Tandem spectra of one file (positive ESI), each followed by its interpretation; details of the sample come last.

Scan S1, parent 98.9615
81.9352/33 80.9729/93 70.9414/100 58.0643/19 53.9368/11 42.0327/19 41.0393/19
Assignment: Reads as inorganic or metal-containing ion. Confidence 0.80.

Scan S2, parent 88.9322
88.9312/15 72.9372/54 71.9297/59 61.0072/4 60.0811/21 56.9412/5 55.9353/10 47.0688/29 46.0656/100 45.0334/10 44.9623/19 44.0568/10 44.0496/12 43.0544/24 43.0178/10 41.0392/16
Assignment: Likely iron adduct ion: FeHO2+. Confidence 0.97.

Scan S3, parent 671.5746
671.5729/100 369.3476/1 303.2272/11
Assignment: A weak lead: CE 18:2, C45H76O2, [M+Na]+.

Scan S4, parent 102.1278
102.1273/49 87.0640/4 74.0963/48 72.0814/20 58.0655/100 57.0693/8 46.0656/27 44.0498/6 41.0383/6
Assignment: [M+H]+ of C6H15N, probably Triethylamine, CCN(CC)CC. Likely class: Organonitrogen compounds. Confidence 0.80.
Possible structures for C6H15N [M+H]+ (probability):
- 80% Triethylamine, CCN(CC)CC
- 20% none of these
Assigned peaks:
- 102.1273 C6H16N+ (precursor)
- 74.0963 C4H12N+ loss of C2H4
- 72.0814 C4H10N+ loss of C2H6
- 58.0655 C3H8N+ loss of C3H8
- 57.0693 C4H9+ loss of C2H7N
- 46.0656 C2H8N+ loss of C4H8
- 44.0498 C2H6N+ loss of C4H10
- 41.0383 C3H5+ loss of C3H11N

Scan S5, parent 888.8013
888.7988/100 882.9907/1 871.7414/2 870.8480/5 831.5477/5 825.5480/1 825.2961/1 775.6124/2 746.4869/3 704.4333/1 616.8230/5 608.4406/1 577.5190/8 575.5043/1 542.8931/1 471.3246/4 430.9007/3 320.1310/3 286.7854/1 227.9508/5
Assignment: Ion C56H106NO6+, likely [M+NH4]+ of C56H102O6; structure open.

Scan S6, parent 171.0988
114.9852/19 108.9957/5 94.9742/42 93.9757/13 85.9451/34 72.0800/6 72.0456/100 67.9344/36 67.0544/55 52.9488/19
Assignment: Unknown.

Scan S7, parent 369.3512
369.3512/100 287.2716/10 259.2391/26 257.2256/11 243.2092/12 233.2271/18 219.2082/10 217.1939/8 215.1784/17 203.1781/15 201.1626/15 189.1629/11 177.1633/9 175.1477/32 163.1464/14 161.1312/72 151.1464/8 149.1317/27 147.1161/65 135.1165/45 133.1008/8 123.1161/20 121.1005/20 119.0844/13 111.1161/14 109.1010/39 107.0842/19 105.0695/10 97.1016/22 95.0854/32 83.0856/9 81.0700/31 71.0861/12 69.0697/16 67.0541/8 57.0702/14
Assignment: Tentatively 5-beta-cholestan-3-beta,6-beta-diol, CC(C)CCCC(C)C1CCC2C3CC(O)C4CC(O)CCC4(C)C3CCC12C or a related isomer (C27H48O2, [M+H-2H2O]+). Likely class: Steroids and steroid derivatives. Confidence 0.67.
Possible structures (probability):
- 30% Cholesterol, CC(C)CCCC(C)C1CCC2C3CC=C4CC(O)CCC4(C)C3CCC12C as [M+H-H2O]+
- 5% 5-beta-cholestan-3-beta,6-beta-diol, CC(C)CCCC(C)C1CCC2C3CC(O)C4CC(O)CCC4(C)C3CCC12C as [M+H-2H2O]+
- 65% none of these
Assigned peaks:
- 369.3512 C27H45+ (precursor)
- 287.2716 C21H35+ loss of C6H10
- 257.2256 C19H29+ loss of C8H16
- 243.2092 C18H27+ loss of C9H18
- 217.1939 C16H25+ loss of C11H20
- 215.1784 C16H23+ loss of C11H22
- 203.1781 C15H23+ loss of C12H22
- 201.1626 C15H21+ loss of C12H24
- 189.1629 C14H21+ loss of C13H24
- 177.1633 C13H21+ loss of C14H24
- 175.1477 C13H19+ loss of C14H26
- 161.1312 C12H17+
- 149.1317 C11H17+
- 147.1161 C11H15+
- 135.1165 C10H15+
- 133.1008 C10H13+
- 123.1161 C9H15+
- 121.1005 C9H13+
- 119.0844 C9H11+
- 111.1161 C8H15+
- 109.1010 C8H13+
- 105.0695 C8H9+
- 97.1016 C7H13+
- 95.0854 C7H11+
- 83.0856 C6H11+
- 81.0700 C6H9+
- 71.0861 C5H11+
- 69.0697 C5H9+
- 67.0541 C5H7+
- 57.0702 C4H9+

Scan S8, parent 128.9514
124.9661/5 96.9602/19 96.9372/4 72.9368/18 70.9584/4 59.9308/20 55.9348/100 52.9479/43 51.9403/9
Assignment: Reads as inorganic or metal-containing ion. Confidence 0.80.

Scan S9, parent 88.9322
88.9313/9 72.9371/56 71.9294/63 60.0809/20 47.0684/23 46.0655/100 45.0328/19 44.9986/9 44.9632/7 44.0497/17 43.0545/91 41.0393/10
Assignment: Likely iron adduct ion: FeHO2+. Confidence 0.97.

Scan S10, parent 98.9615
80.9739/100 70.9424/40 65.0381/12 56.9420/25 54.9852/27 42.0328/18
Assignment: Reads as inorganic or metal-containing ion. Confidence 0.80.

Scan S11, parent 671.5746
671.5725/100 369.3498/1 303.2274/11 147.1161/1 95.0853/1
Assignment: A weak lead: CE 18:2, C45H76O2, [M+Na]+. Confidence 0.57.
Assigned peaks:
- 671.5725 C45H76NaO2+ (precursor)
- 303.2274 C18H32NaO2+
- 147.1161 C11H15+
- 95.0853 C7H11+

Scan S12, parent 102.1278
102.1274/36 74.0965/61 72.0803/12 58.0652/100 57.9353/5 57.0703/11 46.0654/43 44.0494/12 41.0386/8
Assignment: [M+H]+ of C6H15N, probably Triethylamine, CCN(CC)CC. Likely class: Organonitrogen compounds. Confidence 0.80.
Possible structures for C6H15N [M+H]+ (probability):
- 80% Triethylamine, CCN(CC)CC
- 20% none of these
Assigned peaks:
- 102.1274 C6H16N+ (precursor)
- 74.0965 C4H12N+ loss of C2H4
- 72.0803 C4H10N+ loss of C2H6
- 58.0652 C3H8N+ loss of C3H8
- 57.0703 C4H9+ loss of C2H7N
- 46.0654 C2H8N+ loss of C4H8
- 44.0494 C2H6N+ loss of C4H10
- 41.0386 C3H5+ loss of C3H11N

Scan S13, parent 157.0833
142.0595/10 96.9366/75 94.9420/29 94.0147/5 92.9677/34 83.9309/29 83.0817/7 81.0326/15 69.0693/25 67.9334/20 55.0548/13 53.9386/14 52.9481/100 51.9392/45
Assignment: Reads as inorganic or metal-containing ion. Confidence 0.80.

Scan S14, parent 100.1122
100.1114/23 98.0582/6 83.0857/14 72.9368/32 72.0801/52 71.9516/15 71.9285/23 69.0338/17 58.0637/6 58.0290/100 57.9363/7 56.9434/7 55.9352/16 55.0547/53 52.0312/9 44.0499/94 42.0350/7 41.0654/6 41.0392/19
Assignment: Ion C6H14N+, likely [M+H]+ of C6H13N; structure open. Confidence 0.96.
Possible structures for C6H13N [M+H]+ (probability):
- 13% CC1CCCCN1
- 6% Cyclohexylamine, NC1CCCCC1
- 3% 2,5-dimethylpyrrolidine, CC1CCC(C)N1
- 78% none of these
Assigned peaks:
- 100.1114 C6H14N+ (precursor)
- 83.0857 C6H11+ loss of NH3
- 72.0801 C4H10N+ loss of C2H4
- 55.0547 C4H7+ loss of C2H7N
- 44.0499 C2H6N+ loss of C4H8
- 41.0392 C3H5+ loss of C3H9N

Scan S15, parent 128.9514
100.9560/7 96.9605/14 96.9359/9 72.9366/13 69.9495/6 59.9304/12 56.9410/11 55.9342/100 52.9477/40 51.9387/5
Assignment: Reads as inorganic or metal-containing ion. Confidence 0.80.

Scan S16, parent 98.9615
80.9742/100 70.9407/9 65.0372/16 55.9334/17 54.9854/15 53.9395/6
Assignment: Reads as inorganic or metal-containing ion. Confidence 0.80.

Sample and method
Sample origin: Homo sapiens
MS platform: 6545 Q-TOF LC/MS
Study: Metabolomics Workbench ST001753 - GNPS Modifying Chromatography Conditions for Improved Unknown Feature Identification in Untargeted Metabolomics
